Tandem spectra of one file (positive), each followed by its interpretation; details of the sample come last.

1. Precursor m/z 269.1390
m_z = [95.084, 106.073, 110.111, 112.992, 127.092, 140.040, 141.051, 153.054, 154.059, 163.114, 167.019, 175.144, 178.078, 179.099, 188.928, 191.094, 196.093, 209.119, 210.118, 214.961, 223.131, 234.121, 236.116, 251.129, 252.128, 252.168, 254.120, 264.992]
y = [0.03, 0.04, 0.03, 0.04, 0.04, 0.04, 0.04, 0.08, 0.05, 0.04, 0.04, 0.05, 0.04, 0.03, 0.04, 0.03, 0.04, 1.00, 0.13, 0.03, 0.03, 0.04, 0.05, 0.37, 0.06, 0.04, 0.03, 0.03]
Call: Ion formula probably C14H21O5+. This ion alone may not settle the call. Retention 367 s.
Fragment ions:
  209.119 C12H17O3+ (loss of C2H4O2)
  251.129 C14H19O4+ (loss of H2O)

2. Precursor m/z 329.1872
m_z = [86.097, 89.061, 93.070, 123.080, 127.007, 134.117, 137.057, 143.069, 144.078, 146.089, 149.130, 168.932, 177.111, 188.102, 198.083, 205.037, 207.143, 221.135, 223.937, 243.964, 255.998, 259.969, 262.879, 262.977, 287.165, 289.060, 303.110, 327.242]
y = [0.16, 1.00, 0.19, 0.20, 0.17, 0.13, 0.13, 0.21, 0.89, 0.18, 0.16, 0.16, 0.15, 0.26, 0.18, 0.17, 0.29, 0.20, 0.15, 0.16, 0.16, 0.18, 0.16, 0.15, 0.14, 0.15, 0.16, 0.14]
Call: By mass alone: 93.070 C7H9+, 86.097 C5H12N+. Often a marker: 86.097 (leucine or isoleucine immonium); isomers are possible. No confident formula. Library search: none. Retention 270 s.

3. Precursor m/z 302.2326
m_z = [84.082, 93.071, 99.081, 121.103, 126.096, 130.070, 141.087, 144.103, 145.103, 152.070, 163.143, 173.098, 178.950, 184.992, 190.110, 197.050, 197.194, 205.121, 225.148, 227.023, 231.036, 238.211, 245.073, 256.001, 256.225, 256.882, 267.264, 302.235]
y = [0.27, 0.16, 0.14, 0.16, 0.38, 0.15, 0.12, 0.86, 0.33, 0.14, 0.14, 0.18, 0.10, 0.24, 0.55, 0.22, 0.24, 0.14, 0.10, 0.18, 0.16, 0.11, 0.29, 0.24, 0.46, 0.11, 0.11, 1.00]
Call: Ion formula C16H32NO4+; adduct and structure open. Some main peaks are unassigned, so the spectrum may be mixed. Retention 361 s.

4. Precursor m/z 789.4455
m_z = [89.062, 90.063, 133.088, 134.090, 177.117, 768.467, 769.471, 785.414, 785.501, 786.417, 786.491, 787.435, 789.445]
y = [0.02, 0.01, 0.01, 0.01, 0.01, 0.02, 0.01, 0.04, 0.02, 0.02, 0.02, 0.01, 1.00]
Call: Ion formula probably C34H70NaO18+. This ion alone may not settle the call. Retention 285 s.

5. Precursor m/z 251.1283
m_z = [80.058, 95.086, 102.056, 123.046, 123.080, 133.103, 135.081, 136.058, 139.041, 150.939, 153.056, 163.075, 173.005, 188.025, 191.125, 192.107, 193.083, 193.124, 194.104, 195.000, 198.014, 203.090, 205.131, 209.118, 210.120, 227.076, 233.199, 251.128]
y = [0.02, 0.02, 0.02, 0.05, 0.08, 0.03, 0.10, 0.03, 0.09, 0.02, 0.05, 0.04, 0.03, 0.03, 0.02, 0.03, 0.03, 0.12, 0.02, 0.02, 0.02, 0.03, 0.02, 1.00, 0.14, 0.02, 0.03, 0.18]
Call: Ion formula probably C14H19O4+. Retention 366 s.
Possible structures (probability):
  CCCCCc1oc(CCC(=O)O)c(C(=O)O)c1C as [M+H-H2O]+: 0.21
  (2-butyl-2-methyl-1,3-benzodioxol-5-yl) acetate, CCCCC1(C)Oc2ccc(OC(C)=O)cc2O1 as [M+H]+: 0.04
  Trichorin B, COc1ccc(C=C(C)C)c(OC(C)=O)c1OC as [M+H]+: 0.04
  none of these: 0.71
Fragment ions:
  135.081 C9H11O+
  153.056 C8H9O3+ (loss of C6H10O)
  193.124 C12H17O2+ (loss of C2H2O2)
  209.118 C12H17O3+ (loss of C2H2O)
  251.128 C14H19O4+ precursor

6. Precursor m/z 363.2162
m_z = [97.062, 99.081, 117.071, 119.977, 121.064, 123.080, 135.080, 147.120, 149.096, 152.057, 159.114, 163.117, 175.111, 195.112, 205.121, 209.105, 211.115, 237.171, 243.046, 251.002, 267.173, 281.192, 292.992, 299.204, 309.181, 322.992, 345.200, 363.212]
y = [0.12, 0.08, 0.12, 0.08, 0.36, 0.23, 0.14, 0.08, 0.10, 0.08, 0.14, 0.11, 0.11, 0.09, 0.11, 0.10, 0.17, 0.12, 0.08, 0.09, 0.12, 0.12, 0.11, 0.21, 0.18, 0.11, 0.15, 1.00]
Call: By mass alone: 159.114 C7H15N2O2+, 117.071 C9H9+, 99.081 C6H11O+. No confident formula. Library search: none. Retention 335 s.

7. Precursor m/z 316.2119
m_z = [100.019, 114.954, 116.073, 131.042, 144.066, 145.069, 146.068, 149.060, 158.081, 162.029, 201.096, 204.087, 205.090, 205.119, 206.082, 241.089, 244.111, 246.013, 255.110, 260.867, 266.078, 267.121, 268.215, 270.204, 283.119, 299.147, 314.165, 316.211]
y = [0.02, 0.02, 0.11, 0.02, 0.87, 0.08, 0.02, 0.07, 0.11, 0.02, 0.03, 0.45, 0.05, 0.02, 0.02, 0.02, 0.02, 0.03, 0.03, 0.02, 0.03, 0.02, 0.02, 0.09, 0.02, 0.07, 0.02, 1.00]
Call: Ranked ion formulas (unconfirmed): C16H30NO5+, score 0.63. Top candidate: [M+H]+ of C16H29NO5. Under C16H30NO5+: main product ions: 204.087 C8H14NO5+, 158.081 C7H12NO3+, 149.060 C9H9O2+, 144.066 C6H10NO3+. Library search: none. Retention 333 s.

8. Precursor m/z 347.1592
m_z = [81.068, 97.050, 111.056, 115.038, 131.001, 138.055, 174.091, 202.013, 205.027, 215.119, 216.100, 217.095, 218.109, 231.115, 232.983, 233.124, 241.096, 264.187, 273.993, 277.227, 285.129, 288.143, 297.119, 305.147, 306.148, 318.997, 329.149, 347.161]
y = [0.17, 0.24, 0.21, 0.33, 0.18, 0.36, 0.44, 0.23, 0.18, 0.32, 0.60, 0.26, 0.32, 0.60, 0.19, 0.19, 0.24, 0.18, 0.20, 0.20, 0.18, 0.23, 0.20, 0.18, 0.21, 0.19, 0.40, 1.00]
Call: Ion formula probably C18H23N2O5+. A better scan would help confirm this. Retention 340 s.

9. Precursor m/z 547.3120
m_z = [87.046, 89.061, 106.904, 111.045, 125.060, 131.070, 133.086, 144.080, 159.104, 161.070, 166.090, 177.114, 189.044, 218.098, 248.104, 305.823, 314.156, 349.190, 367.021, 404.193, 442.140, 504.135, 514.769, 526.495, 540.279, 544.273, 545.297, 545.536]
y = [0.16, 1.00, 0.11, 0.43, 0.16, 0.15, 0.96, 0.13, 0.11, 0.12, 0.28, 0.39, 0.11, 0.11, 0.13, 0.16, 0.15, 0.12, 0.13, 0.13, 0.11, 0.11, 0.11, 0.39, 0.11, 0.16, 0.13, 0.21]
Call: Ion formula probably C27H47O11+. Some main peaks are unassigned, so the spectrum may be mixed. Retention 342 s.

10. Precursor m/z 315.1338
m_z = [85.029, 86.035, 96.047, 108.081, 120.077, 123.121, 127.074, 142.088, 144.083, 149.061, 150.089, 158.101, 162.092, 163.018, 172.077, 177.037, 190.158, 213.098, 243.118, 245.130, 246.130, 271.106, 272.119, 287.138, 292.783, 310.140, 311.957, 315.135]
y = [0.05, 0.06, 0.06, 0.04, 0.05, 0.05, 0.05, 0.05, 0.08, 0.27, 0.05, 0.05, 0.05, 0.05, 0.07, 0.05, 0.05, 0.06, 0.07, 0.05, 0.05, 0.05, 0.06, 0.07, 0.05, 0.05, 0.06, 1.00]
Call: Ion formula probably C17H19N2O4+. Retention 365 s.

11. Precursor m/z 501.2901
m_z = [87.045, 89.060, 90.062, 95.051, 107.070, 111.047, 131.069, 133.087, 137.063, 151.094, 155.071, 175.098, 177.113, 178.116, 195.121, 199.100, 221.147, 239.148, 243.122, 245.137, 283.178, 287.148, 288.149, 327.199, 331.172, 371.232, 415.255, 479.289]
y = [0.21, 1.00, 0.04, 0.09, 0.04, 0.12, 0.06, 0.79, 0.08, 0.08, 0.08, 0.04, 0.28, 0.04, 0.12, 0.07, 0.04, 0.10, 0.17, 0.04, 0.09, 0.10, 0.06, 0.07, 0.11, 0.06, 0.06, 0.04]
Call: Ion formula C22H45O12+; adduct and structure open. A better scan would help confirm this. Retention 283 s.
Possible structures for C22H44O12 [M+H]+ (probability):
  COC(=O)CCOCCOCCOCCOCCOCCOCCOCCOCCOCCO: 0.08
  CC(=O)OCCOCCOCCOCCOCCOCCOCCOCCOCCOCCO (in silico): 0.03
  none of these: 0.89
Fragment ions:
  87.045 C4H7O2+
  89.060 C4H9O2+
  133.087 C6H13O3+
  155.071 C8H11O3+
  175.098 C8H15O4+
  177.113 C8H17O4+
  283.178 C12H27O7+
  415.255 C18H39O10+ (loss of C4H6O2)

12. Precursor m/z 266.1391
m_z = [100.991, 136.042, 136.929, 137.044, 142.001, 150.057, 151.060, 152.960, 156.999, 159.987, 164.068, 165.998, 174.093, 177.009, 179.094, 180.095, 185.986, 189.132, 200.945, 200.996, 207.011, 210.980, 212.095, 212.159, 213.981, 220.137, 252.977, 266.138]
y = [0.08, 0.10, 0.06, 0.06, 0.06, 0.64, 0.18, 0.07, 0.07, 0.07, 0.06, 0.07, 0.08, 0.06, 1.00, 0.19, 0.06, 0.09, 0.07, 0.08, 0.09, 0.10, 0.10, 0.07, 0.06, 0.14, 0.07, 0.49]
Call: Ion formula probably C14H20NO4+. Retention 363 s.

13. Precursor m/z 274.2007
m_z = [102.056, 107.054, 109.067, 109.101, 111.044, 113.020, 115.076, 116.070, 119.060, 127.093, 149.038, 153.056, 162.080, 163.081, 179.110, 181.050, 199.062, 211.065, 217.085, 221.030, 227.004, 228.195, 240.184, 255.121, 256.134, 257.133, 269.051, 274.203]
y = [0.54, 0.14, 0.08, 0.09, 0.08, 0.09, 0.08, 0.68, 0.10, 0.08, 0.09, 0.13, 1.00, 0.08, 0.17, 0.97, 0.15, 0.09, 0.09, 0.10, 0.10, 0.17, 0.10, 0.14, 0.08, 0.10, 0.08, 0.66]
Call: Ion formula probably C14H28NO4+. Some main peaks are unassigned, so the spectrum may be mixed. Retention 340 s.

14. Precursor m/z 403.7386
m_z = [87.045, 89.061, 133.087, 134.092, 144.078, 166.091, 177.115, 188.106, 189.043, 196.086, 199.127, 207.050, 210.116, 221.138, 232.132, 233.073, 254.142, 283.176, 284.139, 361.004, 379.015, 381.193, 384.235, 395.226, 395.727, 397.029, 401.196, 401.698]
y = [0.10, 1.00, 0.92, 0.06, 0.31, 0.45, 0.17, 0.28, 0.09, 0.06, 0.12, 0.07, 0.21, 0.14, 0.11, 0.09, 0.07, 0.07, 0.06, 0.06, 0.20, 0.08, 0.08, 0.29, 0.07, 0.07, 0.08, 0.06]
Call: By mass alone: 133.087 C6H13O3+, 89.061 C4H9O2+, 87.045 C4H7O2+. Often a marker: 133.087 (polyethylene glycol unit), 89.061 (polyethylene glycol unit); isomers are possible. No confident formula. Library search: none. Retention 285 s.

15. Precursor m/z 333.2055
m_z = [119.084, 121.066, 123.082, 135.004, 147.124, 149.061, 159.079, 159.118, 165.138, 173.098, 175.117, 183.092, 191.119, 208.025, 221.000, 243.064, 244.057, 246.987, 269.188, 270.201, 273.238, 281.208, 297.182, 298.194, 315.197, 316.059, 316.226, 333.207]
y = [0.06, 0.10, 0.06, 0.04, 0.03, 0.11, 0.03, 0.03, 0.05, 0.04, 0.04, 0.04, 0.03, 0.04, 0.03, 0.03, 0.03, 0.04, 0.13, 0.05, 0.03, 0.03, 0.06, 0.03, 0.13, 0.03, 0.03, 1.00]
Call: Ion formula C20H29O4+; adduct and structure open. Retention 367 s.

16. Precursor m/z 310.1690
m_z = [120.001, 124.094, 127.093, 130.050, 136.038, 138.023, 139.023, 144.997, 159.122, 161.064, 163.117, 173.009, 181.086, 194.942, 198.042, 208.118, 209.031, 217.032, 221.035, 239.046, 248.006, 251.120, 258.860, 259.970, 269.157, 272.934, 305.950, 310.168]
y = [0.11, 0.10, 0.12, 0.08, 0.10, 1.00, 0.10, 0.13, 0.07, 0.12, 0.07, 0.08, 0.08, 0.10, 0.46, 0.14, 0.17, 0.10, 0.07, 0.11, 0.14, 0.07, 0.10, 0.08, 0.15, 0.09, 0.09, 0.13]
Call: No confident formula. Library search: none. Retention 340 s.

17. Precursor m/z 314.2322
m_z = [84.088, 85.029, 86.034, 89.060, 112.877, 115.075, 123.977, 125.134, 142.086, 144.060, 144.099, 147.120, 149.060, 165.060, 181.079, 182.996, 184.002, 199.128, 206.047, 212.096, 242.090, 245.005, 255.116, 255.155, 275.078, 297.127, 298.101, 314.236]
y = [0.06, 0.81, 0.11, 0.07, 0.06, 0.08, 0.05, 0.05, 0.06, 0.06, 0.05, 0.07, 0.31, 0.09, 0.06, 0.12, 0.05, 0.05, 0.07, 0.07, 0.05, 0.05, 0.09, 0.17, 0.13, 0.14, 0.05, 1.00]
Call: Ion formula probably C17H32NO4+. Retention 356 s.
Fragment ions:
  85.029 C4H5O2+
  115.075 C6H11O2+
  125.134 C9H17+
  142.086 C7H12NO2+
  149.060 C9H9O2+
  314.236 C17H32NO4+ precursor

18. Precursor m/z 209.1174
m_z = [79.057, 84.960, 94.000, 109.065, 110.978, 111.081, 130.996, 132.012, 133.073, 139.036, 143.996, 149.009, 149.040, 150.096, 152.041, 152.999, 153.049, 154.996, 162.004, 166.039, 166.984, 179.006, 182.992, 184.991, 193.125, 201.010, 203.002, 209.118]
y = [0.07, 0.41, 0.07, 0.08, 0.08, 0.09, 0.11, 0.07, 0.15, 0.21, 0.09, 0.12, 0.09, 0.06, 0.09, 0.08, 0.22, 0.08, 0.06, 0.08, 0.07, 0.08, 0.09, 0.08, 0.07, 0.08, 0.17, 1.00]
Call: Ion formula probably C12H17O3+. Some main peaks are unassigned, so the spectrum may be mixed. Retention 366 s.

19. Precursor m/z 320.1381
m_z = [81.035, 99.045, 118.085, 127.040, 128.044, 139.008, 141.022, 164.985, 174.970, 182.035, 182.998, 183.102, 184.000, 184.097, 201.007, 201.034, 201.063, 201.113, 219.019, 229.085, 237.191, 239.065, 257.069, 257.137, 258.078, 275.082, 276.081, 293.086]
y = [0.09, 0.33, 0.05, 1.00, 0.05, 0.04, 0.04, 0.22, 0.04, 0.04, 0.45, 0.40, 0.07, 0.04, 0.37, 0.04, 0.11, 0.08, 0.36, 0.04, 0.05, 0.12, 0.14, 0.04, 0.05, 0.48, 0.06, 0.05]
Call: Precursor loses C2H7N to 275.082. By mass alone: 127.040 C6H7O3+, 99.045 C5H7O2+. No confident formula. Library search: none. Retention 357 s.

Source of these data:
Sample origin: Mus musculus
Mass spectrometer: maXis 4G
Preparation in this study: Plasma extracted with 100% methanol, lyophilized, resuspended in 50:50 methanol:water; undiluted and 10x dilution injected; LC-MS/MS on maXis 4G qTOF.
Run details: setting: specific-pathogen-free; material: peripheral blood plasma; extract: methanol; dose: undiluted
Data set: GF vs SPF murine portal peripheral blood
